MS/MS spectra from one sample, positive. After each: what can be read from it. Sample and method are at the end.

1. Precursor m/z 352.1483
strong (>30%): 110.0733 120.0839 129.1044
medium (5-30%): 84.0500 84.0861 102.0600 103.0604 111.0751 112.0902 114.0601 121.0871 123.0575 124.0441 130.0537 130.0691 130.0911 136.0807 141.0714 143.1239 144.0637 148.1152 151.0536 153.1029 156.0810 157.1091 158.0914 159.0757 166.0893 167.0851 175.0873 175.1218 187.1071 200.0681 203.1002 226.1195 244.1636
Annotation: Ion formula probably C16H22N3O6+. Much of the strong signal is not assigned to this ion. Eluted at 2.7 min.

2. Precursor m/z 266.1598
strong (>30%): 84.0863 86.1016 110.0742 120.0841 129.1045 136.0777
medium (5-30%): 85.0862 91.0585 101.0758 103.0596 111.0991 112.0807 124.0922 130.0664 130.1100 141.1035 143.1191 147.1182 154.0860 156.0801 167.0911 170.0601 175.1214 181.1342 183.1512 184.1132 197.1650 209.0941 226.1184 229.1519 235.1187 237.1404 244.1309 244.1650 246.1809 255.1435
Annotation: Small ions: 143.1191 C7H15N2O+, 141.1035 C7H13N2O+. Eluted at 2.6 min.

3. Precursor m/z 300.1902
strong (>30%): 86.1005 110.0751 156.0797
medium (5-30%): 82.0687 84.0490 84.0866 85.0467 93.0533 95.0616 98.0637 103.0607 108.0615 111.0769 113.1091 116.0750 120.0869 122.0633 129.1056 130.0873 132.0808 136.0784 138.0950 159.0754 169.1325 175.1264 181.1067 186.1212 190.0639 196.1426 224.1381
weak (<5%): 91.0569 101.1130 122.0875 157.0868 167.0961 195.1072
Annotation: Small ions: 130.0873 C6H12NO2+, 95.0616 C5H7N2+. Eluted at 2.8 min.

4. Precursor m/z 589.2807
strong (>30%): 102.0591 129.0685 173.0939 [C10H11N3+•] 201.0894 [C9H9N6+] 258.1099 [C10H16N3O5+] 329.1457
medium (5-30%): 86.1031 101.0756 129.1040 147.0800 [C10H11O+] 148.0628 [C6H6N5+] 155.0854 [C12H11+] 157.1373 171.0785 [C10H9N3+•] 187.1089 [C8H15N2O3+] 189.0868 [C7H13N2O4+] 197.1299 [C10H17N2O2+] 202.0827 [C7H12N3O4+] 215.1384 [C10H19N2O3+] 216.0972 [C8H14N3O4+] 217.0807 228.1349 [C10H18N3O3+] 229.1536 244.1313 245.1067 [C17H13N2+] 259.1088 [C14H15N2O3+] 260.1226 261.1451 274.1036 [C10H16N3O6+] 285.1166 311.1646 [C20H23O3+] 326.1696 371.1906 398.2079 [C22H28N3O4+] 414.2294 [C22H30N4O4+•] 442.2296
Annotation: Likely formula C24H40N6O11 ([M+H]+, ion C24H41N6O11+). This scan alone may not settle the call. Confidence 0.89. Eluted at 2.7 min.

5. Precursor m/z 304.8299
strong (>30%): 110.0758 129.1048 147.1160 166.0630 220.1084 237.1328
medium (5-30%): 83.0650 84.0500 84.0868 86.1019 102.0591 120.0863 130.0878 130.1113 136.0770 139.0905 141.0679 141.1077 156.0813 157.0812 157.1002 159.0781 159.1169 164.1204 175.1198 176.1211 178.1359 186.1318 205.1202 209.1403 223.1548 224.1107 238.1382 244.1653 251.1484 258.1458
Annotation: Unknown. Eluted at 2.6 min.

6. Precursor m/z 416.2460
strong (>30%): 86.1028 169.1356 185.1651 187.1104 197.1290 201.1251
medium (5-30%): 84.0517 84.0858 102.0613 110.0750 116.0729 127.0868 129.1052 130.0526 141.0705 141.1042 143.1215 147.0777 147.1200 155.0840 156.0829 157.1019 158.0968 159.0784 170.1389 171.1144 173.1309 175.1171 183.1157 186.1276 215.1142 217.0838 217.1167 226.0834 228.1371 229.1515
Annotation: Small ions: 158.0968 C11H12N+, 157.1019 C12H13+, 141.0705 C11H9+. Eluted at 2.7 min.

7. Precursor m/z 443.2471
strong (>30%): 86.1017 110.0749 116.0743 136.0771 143.1203 147.0789 [C8H9N3+•] 171.1502 [C9H19N2O+] 173.0926 [C7H13N2O3+] 187.1082 [C8H15N2O3+] 199.1434 [C10H19N2O2+] 200.0714 [C12H10NO2+] 227.1022 [C10H15N2O4+] 263.1025
medium (5-30%): 120.0843 129.0699 [C10H9+] 129.1065 133.0646 [C9H9O+] 141.1019 [C7H13N2O+] 156.0792 166.0889 167.0899 171.1146 173.1308 175.0913 181.0991 183.1137 [C9H15N2O2+] 199.1077 [C9H15N2O3+] 201.1241 [C9H17N2O3+] 209.0923 [C10H13N2O3+] 211.1162 217.0963 [C12H13N2O2+] 217.1156 221.0970 [C16H13O+] 228.1034 229.1528 246.0746 [C10H14O7+•]
Annotation: Likely formula C20H34N4O7 ([M+H]+, ion C20H35N4O7+). This scan alone may not settle the call. Confidence 0.87. Eluted at 2.7 min.
Candidates for C20H34N4O7 [M+H]+, with the chance of each: CC(C)C(N)C(=O)NC(C(=O)NC(CCC(=O)O)C(=O)N1CCCC1C(=O)O)C(C)C (in silico) (0.12) | CCC(C)C(NC(=O)C(C)(C)N)C(=O)NC(CCC(=O)O)C(=O)N1CCCC1C(=O)O (in silico) (0.03) | not listed (0.85)

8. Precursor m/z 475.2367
strong (>30%): 84.0854 102.0581 127.0899 129.1049 130.0534 [C8H6N2+•] 143.1175 [C7H15N2O+] 147.0783 [C8H9N3+•] 155.0840 159.0823 183.1128 [C9H15N2O2+] 201.1235 [C9H17N2O3+] 215.1402 [C10H19N2O3+] 229.1189 [C10H17N2O4+]
medium (5-30%): 84.0488 86.1014 110.0758 131.0847 [C10H11+] 136.0799 156.0772 [C6H10N3O2+] 157.0982 [C7H13N2O2+] 171.1152 173.0937 187.0727 [C7H11N2O4+] 187.1073 [C8H15N2O3+] 187.1446 [C9H19N2O2+] 189.0884 [C7H13N2O4+] 200.1053 200.1402 [C9H18N3O2+] 215.1066 [C14H15O2+] 217.1210 226.1151 227.0987 [C5H15N4O6+] 228.1304 243.1071 [C8H19O8+] 243.1336 [C11H19N2O4+] 244.1297 [C10H18N3O4+]
Annotation: Ion formula probably C20H35N4O9+. This spectrum alone may not be enough to confirm it. Confidence 0.63. Eluted at 2.6 min.

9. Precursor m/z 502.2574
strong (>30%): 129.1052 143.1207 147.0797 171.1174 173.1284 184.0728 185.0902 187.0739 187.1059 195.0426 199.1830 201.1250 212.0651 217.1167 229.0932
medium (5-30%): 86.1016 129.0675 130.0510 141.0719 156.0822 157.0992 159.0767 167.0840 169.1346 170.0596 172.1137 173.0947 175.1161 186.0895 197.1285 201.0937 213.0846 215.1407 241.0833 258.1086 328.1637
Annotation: Small ions: 171.1174 C13H15+, 169.1346 C9H17N2O+. Eluted at 2.6 min.

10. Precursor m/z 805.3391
strong (>30%): 805.3398 [C32H53N8O14S+ (precursor)]
medium (5-30%): 129.1051 213.0885 215.1410 [C13H17N3+•] 226.1184 [C10H16N3O3+] 244.1301 344.1277 355.1588 373.1690 433.1760 470.2284 585.2511 716.2847 [C30H46N5O13S+ (loss of C2H7N3O)] 803.3722
weak (<5%): 187.1072 [C8H15N2O3+] 197.1295 221.0914 227.1212 254.1455 337.1576 337.1964 341.1800 345.1346 358.1498 374.1726 422.2111 434.1806 435.1747 472.2145 486.2112 493.2480 561.2574 622.2957 640.2869 671.3118 717.2899
Annotation: Ion formula probably C32H53N8O14S+. Confidence 0.58. Eluted at 2.8 min.

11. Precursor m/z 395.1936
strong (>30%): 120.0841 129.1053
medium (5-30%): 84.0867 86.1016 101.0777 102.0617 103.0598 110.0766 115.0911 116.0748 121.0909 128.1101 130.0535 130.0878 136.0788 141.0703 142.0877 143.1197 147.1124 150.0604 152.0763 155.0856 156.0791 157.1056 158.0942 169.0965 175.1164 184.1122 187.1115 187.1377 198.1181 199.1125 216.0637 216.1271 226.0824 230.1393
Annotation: Small ions: 155.0856 C12H11+, 147.1124 C6H15N2O2+, 141.0703 C11H9+. Eluted at 2.6 min.

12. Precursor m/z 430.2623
strong (>30%): 86.1030 130.0534 [C8H6N2+•] 143.1200 147.0791 [C8H9N3+•]
medium (5-30%): 84.0503 101.0760 102.0596 110.0763 129.1065 131.0549 141.1044 147.1138 [C6H15N2O2+] 155.0817 [C7H11N2O2+] 156.0802 [C11H10N+] 157.1353 169.0978 [C8H13N2O2+] 171.1140 [C8H15N2O2+] 173.1287 [C8H17N2O2+] 183.1534 187.1068 189.0892 198.0897 201.1240 [C9H17N2O3+] 215.1397 [C10H19N2O3+] 226.1163 227.1112 229.1546 [C11H21N2O3+] 243.1312 [C6H19N4O6+] 260.1602 [C11H22N3O4+]
weak (<5%): 144.1274 157.0982 [C7H13N2O2+] 175.1219 185.1014 199.1803 [C11H23N2O+] 212.0934 229.1203
Annotation: Likely formula C19H35N5O6 ([M+H]+, ion C19H36N5O6+). Confidence 0.87. Eluted at 2.6 min.

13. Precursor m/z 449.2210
strong (>30%): 102.0587 110.0733 116.0742 120.0835 129.1060 130.0538 [C8H6N2+•] 136.0786 141.1023 [C7H13N2O+] 147.0804 [C10H11O+] 147.1141 [C6H15N2O2+] 159.1150 171.0793 [C10H9N3+•] 173.0918 [C7H13N2O3+] 197.1290 [C10H17N2O2+] 201.1237 [C9H17N2O3+] 237.1237 [C12H17N2O3+] 243.1375 [C16H19O2+]
medium (5-30%): 86.1029 130.0873 [C6H12NO2+] 159.0811 [C11H11O+] 173.1304 174.0939 185.0948 [C11H11N3+•] 187.0726 [C7H11N2O4+] 187.1108 189.0870 [C7H13N2O4+] 193.0984 [C10H13N2O2+] 195.0853 200.1429 [C14H18N+] 213.0859 [C9H13N2O4+] 213.1213 215.1394 [C10H19N2O3+] 217.0847 218.1490 [C9H20N3O3+] 229.1160 [C5H17N4O6+] 240.1340 [C11H18N3O3+]
Annotation: Likely formula C18H32N4O9 ([M+H]+, ion C18H33N4O9+). This scan alone may not settle the call. Confidence 0.79. Eluted at 2.6 min.
Candidates for C18H32N4O9 [M+H]+, with the chance of each: CC(C)CC(NC(=O)C(CCC(=O)O)NC(=O)C(NC(=O)C(N)CO)C(C)O)C(=O)O (in silico) (0.08) | CCC(C)C(NC(=O)C(CCC(=O)O)NC(=O)C(NC(=O)C(N)CO)C(C)O)C(=O)O (in silico) (0.03) | not listed (0.89)

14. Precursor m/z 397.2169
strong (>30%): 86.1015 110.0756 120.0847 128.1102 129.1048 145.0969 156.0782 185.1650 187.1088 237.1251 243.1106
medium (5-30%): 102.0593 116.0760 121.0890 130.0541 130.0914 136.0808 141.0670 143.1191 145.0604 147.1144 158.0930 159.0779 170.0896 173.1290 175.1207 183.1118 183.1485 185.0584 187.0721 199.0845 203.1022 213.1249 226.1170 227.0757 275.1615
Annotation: Small ions: 145.0969 C6H13N2O2+, 145.0604 C5H9N2O3+, 143.1191 C7H15N2O+. Eluted at 2.6 min.

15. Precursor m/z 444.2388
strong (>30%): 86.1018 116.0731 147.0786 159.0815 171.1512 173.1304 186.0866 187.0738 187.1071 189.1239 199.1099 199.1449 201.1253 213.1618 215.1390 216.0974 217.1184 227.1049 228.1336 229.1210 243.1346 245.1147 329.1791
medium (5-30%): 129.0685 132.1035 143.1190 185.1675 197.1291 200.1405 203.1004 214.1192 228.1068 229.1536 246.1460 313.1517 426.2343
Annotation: Small ions: 143.1190 C7H15N2O+. Eluted at 2.7 min.

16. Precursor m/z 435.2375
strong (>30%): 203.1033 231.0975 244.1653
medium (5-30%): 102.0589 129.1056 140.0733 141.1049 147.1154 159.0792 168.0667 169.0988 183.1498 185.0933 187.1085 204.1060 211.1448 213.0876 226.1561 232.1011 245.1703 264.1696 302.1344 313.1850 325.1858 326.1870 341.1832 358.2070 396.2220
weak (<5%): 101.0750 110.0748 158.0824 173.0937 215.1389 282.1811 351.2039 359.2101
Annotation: Likely magnesium adduct ion: MgC15H38N3O8Na+. Confidence 0.59. Eluted at 2.7 min.

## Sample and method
Organism or sample type: Mus musculus
MS platform: maXis 4G
Treatment: taurocholic acid gavage
Material: duodenum
Extract: methanol-water (7:3)
Dataset: Bile acids gavage experiment
Repository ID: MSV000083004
